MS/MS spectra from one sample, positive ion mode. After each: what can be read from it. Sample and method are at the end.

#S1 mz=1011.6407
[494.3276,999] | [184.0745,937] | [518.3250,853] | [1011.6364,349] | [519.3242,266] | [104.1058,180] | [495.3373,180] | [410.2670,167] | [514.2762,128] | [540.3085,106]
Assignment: A weak lead: LPC 17:2, C25H48NO7P, [2M+H]+. Another ion of the same compound would help confirm this. Estimated probability 0.87. Observed at 6.2 min.
Annotated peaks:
  1011.6364 precursor
  104.1058 C5H14NO+

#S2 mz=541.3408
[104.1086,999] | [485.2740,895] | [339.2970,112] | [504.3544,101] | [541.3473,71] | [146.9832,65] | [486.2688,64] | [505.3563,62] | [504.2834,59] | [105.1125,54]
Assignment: Mass differences fit C4H8 to 485.2740. Low-mass fragments fit 104.1086 C5H14NO+. Possible markers: 104.1086 (choline). Formula: undetermined. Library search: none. Observed at 6.8 min.

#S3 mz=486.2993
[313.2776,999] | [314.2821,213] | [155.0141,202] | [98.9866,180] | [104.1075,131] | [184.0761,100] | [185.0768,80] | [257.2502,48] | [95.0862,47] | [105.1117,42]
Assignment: Ion C23H46NNaO6P+, likely [M+Na]+ of C23H46NO6P; structure open. A better scan would help confirm this. Estimated probability 0.79. Observed at 7.0 min.
Annotated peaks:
  257.2502 C16H33O2+
  184.0761 C12H10NO+
  104.1075 C5H14NO+
  95.0862 C7H11+

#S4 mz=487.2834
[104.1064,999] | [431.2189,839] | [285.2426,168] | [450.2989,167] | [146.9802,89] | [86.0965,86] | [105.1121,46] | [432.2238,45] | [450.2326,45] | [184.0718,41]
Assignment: Mass differences fit C4H8 to 431.2189. Low-mass fragments fit 104.1064 C5H14NO+, 86.0965 C5H12N+. Possible markers: 104.1064 (choline). Formula: undetermined. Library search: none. Observed at 6.1 min.

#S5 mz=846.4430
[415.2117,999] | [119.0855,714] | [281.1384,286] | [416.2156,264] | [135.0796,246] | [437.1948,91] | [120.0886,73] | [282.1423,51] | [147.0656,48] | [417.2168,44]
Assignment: Ion formula probably C48H64NO12+. Another ion of the same compound would help confirm this. Estimated probability 0.70. Observed at 6.0 min.
Annotated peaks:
  415.2117 C24H31O6+
  281.1384 C15H21O5+
  147.0656 C6H11O4+
  135.0796 C9H11O+
  119.0855 C9H11+

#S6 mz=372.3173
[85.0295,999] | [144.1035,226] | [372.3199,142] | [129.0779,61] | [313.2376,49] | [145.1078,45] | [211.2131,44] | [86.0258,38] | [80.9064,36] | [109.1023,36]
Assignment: Low-mass fragments fit 144.1035 C7H14NO2+, 85.0295 C4H5O2+. Formula: undetermined. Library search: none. Observed at 6.8 min.

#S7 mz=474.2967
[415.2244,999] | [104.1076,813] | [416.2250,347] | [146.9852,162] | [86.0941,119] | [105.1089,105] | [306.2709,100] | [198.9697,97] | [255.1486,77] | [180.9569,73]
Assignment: Composition C22H46NNaO6P+; not identified further. Likely class: Glycerophospholipids. A better scan would help confirm this. Estimated probability 0.97. Observed at 6.2 min.
Annotated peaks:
  415.2244 C19H37NaO6P+
  146.9852 C4H4O4P+
  104.1076 C5H14NO+

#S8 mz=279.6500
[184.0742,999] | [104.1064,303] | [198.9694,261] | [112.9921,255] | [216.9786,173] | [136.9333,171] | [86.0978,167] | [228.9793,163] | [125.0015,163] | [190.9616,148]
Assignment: Formula: undetermined. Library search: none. Observed at 6.4 min.

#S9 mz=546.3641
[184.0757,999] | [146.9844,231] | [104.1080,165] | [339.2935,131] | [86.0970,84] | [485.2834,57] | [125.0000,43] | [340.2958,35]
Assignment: A weak lead: LPC 20:3, C28H52NO7P, [M+H]+. Estimated probability 0.70. Observed at 6.7 min.
Annotated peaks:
  184.0757 C12H10NO+
  146.9844 C4H4O4P+
  125.0000 C2H6O4P+
  104.1080 C5H14NO+
  86.0970 C5H12N+

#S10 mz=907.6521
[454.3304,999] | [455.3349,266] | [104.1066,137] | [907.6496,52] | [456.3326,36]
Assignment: Ion formula probably C44H97N2O12P2+. Estimated probability 0.79. Observed at 6.2 min.
Annotated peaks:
  907.6496 precursor
  104.1066 C5H14NO+

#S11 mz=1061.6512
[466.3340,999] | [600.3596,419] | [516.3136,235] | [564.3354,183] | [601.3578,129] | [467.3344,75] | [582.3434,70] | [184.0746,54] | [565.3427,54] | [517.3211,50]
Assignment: Ion formula probably C52H100N2NaO14P2+. A better scan would help confirm this. Estimated probability 0.72. Observed at 6.5 min.

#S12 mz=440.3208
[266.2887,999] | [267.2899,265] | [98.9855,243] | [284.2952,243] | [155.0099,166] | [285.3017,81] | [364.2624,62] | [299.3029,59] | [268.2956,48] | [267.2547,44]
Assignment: Ion formula probably C28H42NO3+. A better scan would help confirm this. Much of the strong signal is not assigned to this ion. Observed at 6.7 min.

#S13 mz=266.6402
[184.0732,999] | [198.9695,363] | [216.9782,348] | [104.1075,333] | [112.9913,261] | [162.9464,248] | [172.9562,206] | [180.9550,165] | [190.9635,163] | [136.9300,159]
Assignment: Formula: undetermined. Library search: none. Observed at 6.2 min.

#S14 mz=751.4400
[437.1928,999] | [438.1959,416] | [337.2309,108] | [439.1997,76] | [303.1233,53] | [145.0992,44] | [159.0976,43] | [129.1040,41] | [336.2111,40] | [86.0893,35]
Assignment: Formula: undetermined. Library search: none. Observed at 6.0 min.

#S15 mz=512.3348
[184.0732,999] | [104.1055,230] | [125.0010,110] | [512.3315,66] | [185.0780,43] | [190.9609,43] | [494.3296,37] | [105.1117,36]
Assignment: A weak lead: LPC 16:0;O, C24H50NO8P, [M+H]+. A better scan would help confirm this. Estimated probability 0.78. Observed at 6.2 min.
Annotated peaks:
  512.3315 precursor
  184.0732 C5H15NO4P+
  125.0010 C2H6O4P+
  104.1055 C5H14NO+

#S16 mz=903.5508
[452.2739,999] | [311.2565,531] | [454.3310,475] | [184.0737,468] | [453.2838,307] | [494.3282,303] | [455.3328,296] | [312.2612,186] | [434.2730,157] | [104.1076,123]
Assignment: Ion formula probably C42H85N2O14P2+. A better scan would help confirm this. Estimated probability 0.79. Observed at 6.2 min.
Annotated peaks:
  311.2565 C19H35O3+
  104.1076 C5H14NO+

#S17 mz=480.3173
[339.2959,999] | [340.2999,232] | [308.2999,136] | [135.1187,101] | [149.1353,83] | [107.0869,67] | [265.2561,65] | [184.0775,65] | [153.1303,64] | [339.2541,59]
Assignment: Mass differences fit C2H8NO4P to 339.2959. Low-mass fragments fit 107.0869 C8H11+. Formula: undetermined. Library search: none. Observed at 6.7 min.

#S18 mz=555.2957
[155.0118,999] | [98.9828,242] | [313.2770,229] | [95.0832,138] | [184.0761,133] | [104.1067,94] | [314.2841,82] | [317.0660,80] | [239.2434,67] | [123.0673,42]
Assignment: A weak lead: LPI 16:0, C25H49O12P, [M+H-H2O]+. Estimated probability 0.69. Observed at 6.4 min.
Annotated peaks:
  317.0660 C9H18O10P+
  313.2770 C19H37O3+
  98.9828 H4O4P+

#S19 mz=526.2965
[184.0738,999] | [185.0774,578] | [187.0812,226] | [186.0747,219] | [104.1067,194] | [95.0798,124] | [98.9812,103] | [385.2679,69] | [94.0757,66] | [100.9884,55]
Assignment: A weak lead: LPE 22:6, C27H44NO7P, [M+H]+. A better scan would help confirm this. Estimated probability 0.69. Observed at 6.3 min.
Annotated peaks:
  186.0747 C8H12NO4+
  104.1067 C5H14NO+
  100.9884 C3HO4+

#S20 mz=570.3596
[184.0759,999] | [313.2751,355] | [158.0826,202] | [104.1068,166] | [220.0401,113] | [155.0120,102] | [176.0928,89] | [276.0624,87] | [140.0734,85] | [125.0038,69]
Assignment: Ion C30H53NO7P+, likely [M+H]+ of C30H52NO7P; structure open. Likely class: Glycerophospholipids. Estimated probability 0.89. Observed at 6.6 min.
Annotated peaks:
  313.2751 C19H37O3+
  184.0759 C12H10NO+
  176.0928 C7H14NO4+
  158.0826 C7H12NO3+
  104.1068 C5H14NO+

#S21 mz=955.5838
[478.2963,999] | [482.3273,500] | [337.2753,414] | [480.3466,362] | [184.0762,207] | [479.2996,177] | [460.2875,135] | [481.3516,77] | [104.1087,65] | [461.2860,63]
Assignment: Ion formula probably C46H89N2O14P2+. Likely class: Glycerophospholipids. Estimated probability 0.77. Observed at 6.4 min.
Annotated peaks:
  184.0762 C12H10NO+
  104.1087 C5H14NO+

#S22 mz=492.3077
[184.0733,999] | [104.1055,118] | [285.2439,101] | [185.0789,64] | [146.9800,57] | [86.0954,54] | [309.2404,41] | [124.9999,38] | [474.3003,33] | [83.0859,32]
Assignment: Probably LPC 16:2, C24H46NO7P, as [M+H]+. A better scan would help confirm this. Estimated probability 0.76. Observed at 6.0 min.
Annotated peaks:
  309.2404 C19H33O3+
  285.2439 C17H33O3+
  184.0733 C5H15NO4P+
  104.1055 C5H14NO+
  86.0954 C5H12N+

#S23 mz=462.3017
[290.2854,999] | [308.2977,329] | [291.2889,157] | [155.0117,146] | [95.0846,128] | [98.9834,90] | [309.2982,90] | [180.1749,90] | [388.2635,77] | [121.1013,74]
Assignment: Probably LPE O-18:3, C23H44NO6P, as [M+H]+. Estimated probability 0.86. Observed at 6.5 min.
Annotated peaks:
  388.2635 C20H39NO4P+
  308.2977 C20H38NO+
  290.2854 C20H36N+
  180.1749 C12H22N+
  121.1013 C9H13+
  98.9834 H4O4P+
  95.0846 C7H11+

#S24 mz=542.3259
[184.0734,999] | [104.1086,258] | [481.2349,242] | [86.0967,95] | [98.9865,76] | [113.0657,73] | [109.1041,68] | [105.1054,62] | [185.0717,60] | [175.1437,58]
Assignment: Probably LPC 20:5, C28H48NO7P, as [M+H]+. Estimated probability 0.79. Observed at 6.2 min.
Annotated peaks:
  104.1086 C5H14NO+
  86.0967 C5H12N+

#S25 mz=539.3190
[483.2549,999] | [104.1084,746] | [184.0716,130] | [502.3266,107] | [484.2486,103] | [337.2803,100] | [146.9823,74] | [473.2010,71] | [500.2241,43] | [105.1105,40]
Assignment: Mass differences fit C4H8 to 483.2549. Low-mass fragments fit 104.1084 C5H14NO+. Possible markers: 104.1084 (choline). Formula: undetermined. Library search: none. Observed at 6.5 min.

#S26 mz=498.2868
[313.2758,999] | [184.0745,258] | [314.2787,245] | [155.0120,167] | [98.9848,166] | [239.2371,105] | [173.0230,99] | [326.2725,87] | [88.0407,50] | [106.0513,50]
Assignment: A weak lead: LPS 16:0, C22H44NO9P, [M+H]+. Estimated probability 0.68. Observed at 6.5 min.
Annotated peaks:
  313.2758 C19H37O3+
  239.2371 C16H31O+
  106.0513 C3H8NO3+
  98.9848 H4O4P+
  88.0407 C3H6NO2+

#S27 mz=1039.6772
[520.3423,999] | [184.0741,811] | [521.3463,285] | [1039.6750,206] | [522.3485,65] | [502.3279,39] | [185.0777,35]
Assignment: Ion formula probably C52H101N2O14P2+. Much of the strong signal is not assigned to this ion. Observed at 6.4 min.

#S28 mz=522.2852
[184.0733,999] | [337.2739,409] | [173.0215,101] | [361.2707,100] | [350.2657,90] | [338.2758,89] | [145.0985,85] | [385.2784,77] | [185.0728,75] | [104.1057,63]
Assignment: A weak lead: LPS 18:2, C24H44NO9P, [M+H]+. Estimated probability 0.64. Observed at 6.3 min.
Annotated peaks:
  361.2707 C23H37O3+
  337.2739 C21H37O3+
  184.0733 C5H15NO4P+
  104.1057 C5H14NO+

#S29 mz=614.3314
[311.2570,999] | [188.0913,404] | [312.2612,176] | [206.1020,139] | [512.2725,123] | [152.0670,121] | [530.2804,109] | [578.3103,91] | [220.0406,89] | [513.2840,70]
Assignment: Ion formula probably C27H53NO12P+. Estimated probability 0.59. Observed at 6.0 min.
Ranked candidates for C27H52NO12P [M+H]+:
  CCCCCCC=CCCCCCCCC(=O)OCC(O)COP(=O)(O)OCCNCC1(O)OCC(O)C(O)C1O (in silico), p=0.09
  CCCCCCC=CCCCCCCCC(=O)OC(CO)COP(=O)(O)OCCNCC1(O)OCC(O)C(O)C1O (in silico), p=0.04
  not listed, p=0.87
Annotated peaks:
  578.3103 C27H49NO10P+
  311.2570 C19H35O3+
  206.1020 C8H16NO5+
  188.0913 C8H14NO4+

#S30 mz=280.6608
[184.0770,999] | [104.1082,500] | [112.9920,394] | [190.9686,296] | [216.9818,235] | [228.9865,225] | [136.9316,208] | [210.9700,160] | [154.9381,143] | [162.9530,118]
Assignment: Formula: undetermined. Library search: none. Observed at 6.8 min.

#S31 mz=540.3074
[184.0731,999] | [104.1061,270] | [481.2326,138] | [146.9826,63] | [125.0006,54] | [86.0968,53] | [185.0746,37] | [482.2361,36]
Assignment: Ion formula probably C26H48NNaO7P+. Estimated probability 0.63. Observed at 6.2 min.
Annotated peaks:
  481.2326 C23H39NaO7P+
  104.1061 C5H14NO+
  86.0968 C5H12N+

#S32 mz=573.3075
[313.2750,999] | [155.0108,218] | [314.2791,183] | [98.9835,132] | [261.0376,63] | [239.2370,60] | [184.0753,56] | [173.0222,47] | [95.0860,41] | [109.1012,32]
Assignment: Probably LPI 16:0, C25H49O12P, as [M+H]+. Estimated probability 0.89. Observed at 6.5 min.
Annotated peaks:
  313.2750 C19H37O3+
  239.2370 C16H31O+
  98.9835 H4O4P+
  95.0860 C7H11+

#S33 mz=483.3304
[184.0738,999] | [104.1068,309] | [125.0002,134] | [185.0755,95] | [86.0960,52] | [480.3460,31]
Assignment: Low-mass fragments fit 104.1068 C5H14NO+, 86.0960 C5H12N+. Possible markers: 104.1068 (choline). Formula: undetermined. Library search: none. Observed at 6.4 min.

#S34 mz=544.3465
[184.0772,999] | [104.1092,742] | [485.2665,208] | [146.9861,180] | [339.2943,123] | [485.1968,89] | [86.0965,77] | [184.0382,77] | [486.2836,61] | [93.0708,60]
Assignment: Ion formula probably C26H52NNaO7P+. Likely class: Glycerophospholipids. Estimated probability 0.61. Observed at 7.0 min.
Annotated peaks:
  485.2665 C23H43NaO7P+
  184.0772 C12H10NO+
  93.0708 C7H9+
  86.0965 C5H12N+

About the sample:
Species: Mus musculus
MS platform: maXis
Background: antibiotic treated (ampicillin, vancomycin, neomycin, metronidazole)
Treatment: gavage of phenylalanocholic, leucocholic and tyrosocholic acid mix
Extract: methanol-water (7:3)
Method: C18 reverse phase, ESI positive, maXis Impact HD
Health: healthy
Material: stomach
Title: Antibiotic Mice All Tissue
Tags: Antibiotics, Bile Acids, Mice tissue
Repository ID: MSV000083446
